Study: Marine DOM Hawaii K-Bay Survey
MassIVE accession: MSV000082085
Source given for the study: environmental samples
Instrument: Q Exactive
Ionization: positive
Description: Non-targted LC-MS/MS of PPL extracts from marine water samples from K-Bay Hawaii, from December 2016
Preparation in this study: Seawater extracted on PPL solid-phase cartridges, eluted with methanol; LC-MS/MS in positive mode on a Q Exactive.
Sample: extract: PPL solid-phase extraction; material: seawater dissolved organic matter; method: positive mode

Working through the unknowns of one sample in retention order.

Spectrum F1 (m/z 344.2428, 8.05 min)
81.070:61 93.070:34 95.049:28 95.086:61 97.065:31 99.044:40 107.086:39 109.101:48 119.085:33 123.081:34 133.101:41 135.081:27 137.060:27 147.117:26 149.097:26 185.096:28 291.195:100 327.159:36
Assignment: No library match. Tentative formulas, best first: C18H34NO5+, score 0.59. If C18H34NO5+: assigned ions: 291.195 C18H27O3+, 185.096 C13H13O+, 149.097 C10H13O+, 147.117 C11H15+, 137.060 C8H9O2+, 135.081 C9H11O+, 133.101 C10H13+, 123.081 C8H11O+, 119.085 C9H11+, 109.101 C8H13+, 107.086 C8H11+, 99.044 C5H7O2+, 97.065 C6H9O+, 95.086 C7H11+, 95.049 C6H7O+, 93.070 C7H9+, 81.070 C6H9+.

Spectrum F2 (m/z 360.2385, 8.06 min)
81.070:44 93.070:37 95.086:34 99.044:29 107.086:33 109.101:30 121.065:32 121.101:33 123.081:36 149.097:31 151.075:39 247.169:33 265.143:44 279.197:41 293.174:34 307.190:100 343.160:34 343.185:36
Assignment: Best ion formula, uncertain: C18H34NO6+. Confidence 0.57.
Peak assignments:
- 307.190: C18H27O4+
- 293.174: C17H25O4+
- 279.197: C17H27O3+
- 265.143: C15H21O4+
- 247.169: C16H23O2+
- 151.075: C9H11O2+
- 149.097: C10H13O+
- 123.081: C8H11O+
- 121.101: C9H13+
- 121.065: C8H9O+
- 109.101: C8H13+
- 107.086: C8H11+
- 99.044: C5H7O2+
- 95.086: C7H11+
- 93.070: C7H9+
- 81.070: C6H9+

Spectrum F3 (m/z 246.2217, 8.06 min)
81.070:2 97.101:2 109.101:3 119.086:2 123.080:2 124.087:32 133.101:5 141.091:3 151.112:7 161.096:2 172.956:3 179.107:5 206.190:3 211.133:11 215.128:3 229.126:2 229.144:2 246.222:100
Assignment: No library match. No confident formula. By mass alone: 133.101 C10H13+, 119.086 C9H11+, 109.101 C8H13+, 97.101 C7H13+, 81.070 C6H9+.

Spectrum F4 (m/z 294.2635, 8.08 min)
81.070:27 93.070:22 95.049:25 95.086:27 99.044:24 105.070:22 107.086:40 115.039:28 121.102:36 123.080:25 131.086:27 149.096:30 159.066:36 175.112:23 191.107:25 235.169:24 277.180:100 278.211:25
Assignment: Best ion formula, uncertain: C15H36NO4+. A better scan would help confirm this.

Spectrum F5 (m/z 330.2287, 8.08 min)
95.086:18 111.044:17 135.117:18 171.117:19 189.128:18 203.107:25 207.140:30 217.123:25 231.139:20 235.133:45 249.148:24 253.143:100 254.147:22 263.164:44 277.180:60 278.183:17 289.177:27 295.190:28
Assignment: Best ion formula, uncertain: C17H32NO5+. Confidence 0.54.
Peak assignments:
- 295.190: C17H27O4+
- 277.180: C17H25O3+
- 263.164: C16H23O3+
- 253.143: C14H21O4+
- 249.148: C15H21O3+
- 235.133: C14H19O3+
- 231.139: C15H19O2+
- 217.123: C14H17O2+
- 171.117: C13H15+
- 135.117: C10H15+
- 111.044: C6H7O2+
- 95.086: C7H11+

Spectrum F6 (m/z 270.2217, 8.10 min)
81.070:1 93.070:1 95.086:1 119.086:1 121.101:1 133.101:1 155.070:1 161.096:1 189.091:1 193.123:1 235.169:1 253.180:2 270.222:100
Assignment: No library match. No confident formula. By mass alone: 133.101 C10H13+, 121.101 C9H13+, 119.086 C9H11+, 95.086 C7H11+, 93.070 C7H9+, 81.070 C6H9+.

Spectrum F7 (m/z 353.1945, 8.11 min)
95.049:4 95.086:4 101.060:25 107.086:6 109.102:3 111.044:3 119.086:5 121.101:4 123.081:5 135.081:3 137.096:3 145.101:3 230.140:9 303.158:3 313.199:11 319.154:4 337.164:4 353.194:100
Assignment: Best ion formula, uncertain: C19H29O6+. Another ion of the same compound would help confirm this. Confidence 0.75.
Peak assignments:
- 353.194: C19H29O6+ (precursor)
- 337.164: C18H25O6+
- 319.154: C18H23O5+
- 303.158: C18H23O4+
- 145.101: C11H13+
- 137.096: C9H13O+
- 135.081: C9H11O+
- 123.081: C8H11O+
- 121.101: C9H13+
- 119.086: C9H11+
- 111.044: C6H7O2+
- 109.102: C8H13+
- 107.086: C8H11+
- 101.060: C5H9O2+
- 95.086: C7H11+
- 95.049: C6H7O+

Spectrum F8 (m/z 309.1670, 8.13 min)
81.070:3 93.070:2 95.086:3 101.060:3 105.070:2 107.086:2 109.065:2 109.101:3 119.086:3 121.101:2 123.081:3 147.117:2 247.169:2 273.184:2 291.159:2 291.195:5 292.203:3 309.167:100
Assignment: Best ion formula, uncertain: C15H26NaO5+. This spectrum alone may not be enough to confirm it. Confidence 0.69.
Peak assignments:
- 309.167: C15H26NaO5+ (precursor)
- 147.117: C11H15+
- 123.081: C8H11O+
- 121.101: C9H13+
- 119.086: C9H11+
- 109.101: C8H13+
- 109.065: C7H9O+
- 107.086: C8H11+
- 105.070: C8H9+
- 101.060: C5H9O2+
- 95.086: C7H11+
- 93.070: C7H9+
- 81.070: C6H9+

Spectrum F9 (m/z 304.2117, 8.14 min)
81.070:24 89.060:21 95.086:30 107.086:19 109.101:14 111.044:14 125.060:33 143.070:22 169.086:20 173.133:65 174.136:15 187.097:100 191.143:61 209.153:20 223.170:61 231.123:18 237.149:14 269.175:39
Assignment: Best ion formula, uncertain: C15H30NO5+. Confidence 0.51.
Peak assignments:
- 269.175: C15H25O4+
- 237.149: C14H21O3+
- 231.123: C11H19O5+
- 223.170: C14H23O2+
- 209.153: C13H21O2+
- 191.143: C13H19O+
- 187.097: C9H15O4+
- 173.133: C13H17+
- 143.070: C7H11O3+
- 125.060: C7H9O2+
- 111.044: C6H7O2+
- 109.101: C8H13+
- 107.086: C8H11+
- 95.086: C7H11+
- 89.060: C4H9O2+
- 81.070: C6H9+

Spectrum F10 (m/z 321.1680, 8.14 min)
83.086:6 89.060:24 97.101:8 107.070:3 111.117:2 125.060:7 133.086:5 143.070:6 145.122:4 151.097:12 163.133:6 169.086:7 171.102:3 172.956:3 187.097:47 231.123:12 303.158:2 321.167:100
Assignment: Best ion formula, uncertain: C16H26NaO5+. Confidence 0.54.
Peak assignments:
- 321.167: C16H26NaO5+ (precursor)
- 231.123: C11H19O5+
- 187.097: C9H15O4+
- 171.102: C9H15O3+
- 169.086: C9H13O3+
- 163.133: C8H19O3+
- 151.097: C6H15O4+
- 145.122: C8H17O2+
- 143.070: C7H11O3+
- 133.086: C6H13O3+
- 125.060: C7H9O2+
- 111.117: C8H15+
- 107.070: C4H11O3+
- 97.101: C7H13+
- 89.060: C4H9O2+
- 83.086: C6H11+

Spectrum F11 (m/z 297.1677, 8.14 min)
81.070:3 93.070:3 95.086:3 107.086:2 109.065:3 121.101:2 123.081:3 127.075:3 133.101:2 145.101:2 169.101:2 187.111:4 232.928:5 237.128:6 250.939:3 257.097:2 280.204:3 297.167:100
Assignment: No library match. No confident formula. By mass alone: 169.101 C13H13+, 145.101 C11H13+, 133.101 C10H13+, 121.101 C9H13+, 107.086 C8H11+, 95.086 C7H11+, 93.070 C7H9+, 81.070 C6H9+.

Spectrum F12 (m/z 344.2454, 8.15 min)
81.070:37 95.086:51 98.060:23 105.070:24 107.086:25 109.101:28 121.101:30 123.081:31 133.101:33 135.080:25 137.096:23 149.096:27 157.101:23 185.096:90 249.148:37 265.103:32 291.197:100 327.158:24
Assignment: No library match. No confident formula. By mass alone: 133.101 C10H13+, 123.081 C8H11O+, 121.101 C9H13+, 109.101 C8H13+, 107.086 C8H11+, 105.070 C8H9+, 95.086 C7H11+, 81.070 C6H9+.

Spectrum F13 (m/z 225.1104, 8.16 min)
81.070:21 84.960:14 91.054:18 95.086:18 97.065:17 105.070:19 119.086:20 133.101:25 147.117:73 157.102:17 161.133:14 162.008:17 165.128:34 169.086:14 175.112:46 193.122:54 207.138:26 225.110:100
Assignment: Ion C10H18NaO4+, likely [M+Na]+ of C10H18O4; structure open.

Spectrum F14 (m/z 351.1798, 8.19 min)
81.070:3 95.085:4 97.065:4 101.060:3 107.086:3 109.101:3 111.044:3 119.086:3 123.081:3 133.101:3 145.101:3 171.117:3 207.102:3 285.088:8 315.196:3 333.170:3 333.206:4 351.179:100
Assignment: Best ion formula, uncertain: C19H27O6+. Confidence 0.57.
Peak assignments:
- 351.179: C19H27O6+ (precursor)
- 333.170: C19H25O5+
- 207.102: C12H15O3+
- 171.117: C13H15+
- 145.101: C11H13+
- 133.101: C10H13+
- 123.081: C8H11O+
- 119.086: C9H11+
- 111.044: C6H7O2+
- 109.101: C8H13+
- 107.086: C8H11+
- 101.060: C5H9O2+
- 97.065: C6H9O+
- 95.085: C7H11+
- 81.070: C6H9+

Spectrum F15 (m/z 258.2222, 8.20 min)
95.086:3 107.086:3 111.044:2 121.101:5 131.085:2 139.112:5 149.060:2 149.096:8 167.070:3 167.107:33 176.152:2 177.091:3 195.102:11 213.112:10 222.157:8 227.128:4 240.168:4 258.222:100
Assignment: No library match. No confident formula. By mass alone: 131.085 C10H11+, 121.101 C9H13+, 107.086 C8H11+, 95.086 C7H11+.

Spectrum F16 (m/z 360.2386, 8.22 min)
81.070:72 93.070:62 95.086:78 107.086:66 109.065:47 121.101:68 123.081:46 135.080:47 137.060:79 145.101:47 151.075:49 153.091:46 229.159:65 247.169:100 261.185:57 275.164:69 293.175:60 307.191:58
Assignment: Ion C18H34NO6+, likely [M+NH4]+ of C18H30O6; structure open. A better scan would help confirm this. Confidence 0.87.
Peak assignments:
- 307.191: C18H27O4+
- 293.175: C17H25O4+
- 275.164: C17H23O3+
- 261.185: C17H25O2+
- 247.169: C16H23O2+
- 229.159: C16H21O+
- 153.091: C9H13O2+
- 151.075: C9H11O2+
- 145.101: C11H13+
- 137.060: C8H9O2+
- 135.080: C9H11O+
- 123.081: C8H11O+
- 121.101: C9H13+
- 109.065: C7H9O+
- 107.086: C8H11+
- 95.086: C7H11+
- 93.070: C7H9+
- 81.070: C6H9+

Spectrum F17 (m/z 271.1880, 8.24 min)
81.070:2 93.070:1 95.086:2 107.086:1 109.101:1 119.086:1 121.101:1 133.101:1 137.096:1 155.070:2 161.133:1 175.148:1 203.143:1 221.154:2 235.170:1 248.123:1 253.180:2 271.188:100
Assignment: Best ion formula, uncertain: C13H28NaO4+. Another ion of the same compound would help confirm this. Confidence 0.70.
Peak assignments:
- 271.188: C13H28NaO4+ (precursor)
- 175.148: C13H19+
- 161.133: C12H17+
- 137.096: C9H13O+
- 133.101: C10H13+
- 121.101: C9H13+
- 119.086: C9H11+
- 109.101: C8H13+
- 107.086: C8H11+
- 95.086: C7H11+
- 93.070: C7H9+
- 81.070: C6H9+

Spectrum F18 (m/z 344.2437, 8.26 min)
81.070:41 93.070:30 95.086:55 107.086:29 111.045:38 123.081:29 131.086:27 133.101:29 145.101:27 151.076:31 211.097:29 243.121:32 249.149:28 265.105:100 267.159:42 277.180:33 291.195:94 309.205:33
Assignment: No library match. No confident formula. By mass alone: 133.101 C10H13+, 131.086 C10H11+, 123.081 C8H11O+, 111.045 C6H7O2+, 107.086 C8H11+, 95.086 C7H11+, 93.070 C7H9+, 81.070 C6H9+.

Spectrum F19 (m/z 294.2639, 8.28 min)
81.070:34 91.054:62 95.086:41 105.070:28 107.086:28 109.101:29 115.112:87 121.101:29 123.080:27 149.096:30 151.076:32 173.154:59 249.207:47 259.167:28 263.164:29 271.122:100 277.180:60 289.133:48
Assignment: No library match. No confident formula. Losses from the precursor: C2H7N to 249.207. By mass alone: 91.054 C7H7+, 81.070 C6H9+. Possible markers: 91.054 (benzyl or tropylium).

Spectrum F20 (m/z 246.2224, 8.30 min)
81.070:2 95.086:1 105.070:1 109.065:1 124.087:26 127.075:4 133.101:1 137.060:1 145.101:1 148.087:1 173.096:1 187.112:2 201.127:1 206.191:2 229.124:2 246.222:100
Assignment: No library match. No confident formula. By mass alone: 95.086 C7H11+, 81.070 C6H9+.

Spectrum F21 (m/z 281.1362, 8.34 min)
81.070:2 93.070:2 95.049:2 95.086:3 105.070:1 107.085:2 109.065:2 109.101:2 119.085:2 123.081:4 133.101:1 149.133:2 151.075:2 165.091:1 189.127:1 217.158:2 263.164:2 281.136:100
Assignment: Best ion formula, uncertain: C13H22NaO5+. This spectrum alone may not be enough to confirm it. Confidence 0.53.
Peak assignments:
- 281.136: C13H22NaO5+ (precursor)
- 189.127: C13H17O+
- 165.091: C10H13O2+
- 151.075: C9H11O2+
- 149.133: C11H17+
- 133.101: C10H13+
- 123.081: C8H11O+
- 119.085: C9H11+
- 109.101: C8H13+
- 109.065: C7H9O+
- 107.085: C8H11+
- 105.070: C8H9+
- 95.086: C7H11+
- 95.049: C6H7O+
- 93.070: C7H9+
- 81.070: C6H9+

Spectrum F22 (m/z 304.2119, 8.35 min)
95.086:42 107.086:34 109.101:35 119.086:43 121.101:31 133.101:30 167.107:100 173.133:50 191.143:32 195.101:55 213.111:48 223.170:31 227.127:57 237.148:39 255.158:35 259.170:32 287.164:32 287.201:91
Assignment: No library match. No confident formula. By mass alone: 109.101 C8H13+, 95.086 C7H11+.

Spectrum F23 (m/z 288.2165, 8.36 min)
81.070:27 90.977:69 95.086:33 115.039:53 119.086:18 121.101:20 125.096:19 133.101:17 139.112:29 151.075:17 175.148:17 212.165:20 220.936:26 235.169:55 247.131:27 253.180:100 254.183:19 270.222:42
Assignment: Best ion formula, uncertain: C15H30NO4+. Confidence 0.88.
Peak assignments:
- 253.180: C15H25O3+
- 235.169: C15H23O2+
- 212.165: C12H22NO2+
- 175.148: C13H19+
- 151.075: C9H11O2+
- 139.112: C9H15O+
- 133.101: C10H13+
- 125.096: C8H13O+
- 121.101: C9H13+
- 119.086: C9H11+
- 115.039: C5H7O3+
- 95.086: C7H11+
- 81.070: C6H9+

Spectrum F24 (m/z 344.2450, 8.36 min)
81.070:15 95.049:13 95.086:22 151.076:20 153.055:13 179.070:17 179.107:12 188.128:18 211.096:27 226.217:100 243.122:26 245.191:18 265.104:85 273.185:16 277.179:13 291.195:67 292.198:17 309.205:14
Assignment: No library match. No confident formula. By mass alone: 95.086 C7H11+, 95.049 C6H7O+, 81.070 C6H9+.

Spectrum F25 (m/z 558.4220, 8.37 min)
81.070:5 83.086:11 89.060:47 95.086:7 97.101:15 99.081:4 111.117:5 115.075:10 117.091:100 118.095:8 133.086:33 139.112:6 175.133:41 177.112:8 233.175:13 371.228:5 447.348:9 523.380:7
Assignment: Tentatively PPG (9), CC(O)COC(C)COC(C)COC(C)COC(C)COC(C)COC(C)COC(C)COC(C)CO or a related isomer (C27H56O10, [M+NH4]+). Confidence 0.60.
Peak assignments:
- 371.228: C16H35O9+
- 233.175: C12H25O4+
- 177.112: C8H17O4+
- 175.133: C9H19O3+
- 139.112: C9H15O+
- 133.086: C6H13O3+
- 117.091: C6H13O2+
- 115.075: C6H11O2+
- 111.117: C8H15+
- 99.081: C6H11O+
- 97.101: C7H13+
- 95.086: C7H11+
- 89.060: C4H9O2+
- 83.086: C6H11+
- 81.070: C6H9+
Chance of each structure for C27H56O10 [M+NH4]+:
- PPG (9), CC(O)COC(C)COC(C)COC(C)COC(C)COC(C)COC(C)COC(C)COC(C)CO, p=0.35
- none of these, p=0.65
